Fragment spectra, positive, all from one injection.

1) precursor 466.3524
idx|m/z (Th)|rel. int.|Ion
1|67.0543|22.7|C5H7+
2|81.0698|39.0|C6H9+
3|91.0541|12.3|C7H7+
4|93.0700|18.6|C7H9+
5|95.0854|36.2|C7H11+
6|105.0700|16.9|C8H9+
7|107.0856|17.3|C8H11+
8|109.1008|16.7|C8H13+
9|112.9997|49.6|
10|119.0855|18.0|C9H11+
11|131.0855|13.3|C10H11+
12|133.1010|14.7|C10H13+
13|145.1010|18.3|C11H13+
14|147.1166|13.3|C11H15+
15|157.1013|11.9|C12H13+
16|159.1161|20.3|C12H15+
17|169.0258|56.4|
18|213.1635|17.0|C16H21+
19|337.2734|20.0|C21H37O3+ loss of C6H11NO2
20|395.2936|100.0|C27H39O2+ loss of H9NO3
21|413.3039|92.8|C27H41O3+ loss of 2 H2O + NH3
22|431.3169|18.5|
Interpretation: C27H48NO5+; most likely C27H44O5 as [M+NH4]+. No structure assigned. Likely class: Steroids and steroid derivatives. Elutes at 6.9 min.
Structure candidates for C27H44O5 [M+NH4]+, most likely first: CC(=CCCC(C)C1CCC2C3C(O)CC4CC(O)CCC4(C)C3CC(O)C12C)C(=O)O, p=0.39 | C=CCC1C(O)C2C(CC(O)C3(C)C(C(C)CCC(=O)O)CCC23)C2(C)CCC(O)CC12, p=0.09 | CCC1C(O)C2C(CC(O)C3(C)C(C(C)C=CC(=O)OC)CCC23)C2(C)CCC(O)CC12, p=0.04 | C=CCC1CC(O)CC2CC(O)C3C(CC(O)C4(C)C(C(C)CCC(=O)O)CCC34)C12C, p=0.03 | not listed, p=0.45

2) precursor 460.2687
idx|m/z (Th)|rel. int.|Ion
1|69.0333|5.5|C4H5O+
2|107.0854|15.8|C8H11+
3|119.0855|100.0|C9H11+
4|133.0646|6.4|C9H9O+
5|135.0803|23.1|C9H11O+
6|281.1389|4.1|C15H21O5+ loss of C11H17NO
7|415.2112|6.0|C24H31O6+ loss of C2H7N
Interpretation: Ion formula probably C26H38NO6+. A better scan would help confirm this. Elutes at 6.9 min.

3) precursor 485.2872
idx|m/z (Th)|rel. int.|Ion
1|57.0337|6.0|C3H5O+
2|57.0701|28.4|C4H9+
3|67.0543|5.7|C5H7+
4|71.0855|19.8|C5H11+
5|81.0698|8.4|C6H9+
6|83.0855|5.3|C6H11+
7|85.1011|9.4|C6H13+
8|95.0856|11.5|C7H11+
9|98.9840|15.3|H4O4P+
10|109.1010|5.0|C8H13+
11|155.0105|12.1|C3H8O5P+
12|313.2733|100.0|C19H37O3+ loss of C3H9O6P
13|449.2671|5.2|C22H42O7P+ loss of 2 H2O
Interpretation: Tentatively the lipid LPG 16:0 (C22H45O9P, [M+H]+). Elutes at 6.9 min.

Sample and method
Organism or sample type: Mus musculus
MS platform: Q Exactive
Sample metadata: genotype: Baat knockout; material: cecum; extract: 70% methanol
Title: BAAT knockout mouse metabolome
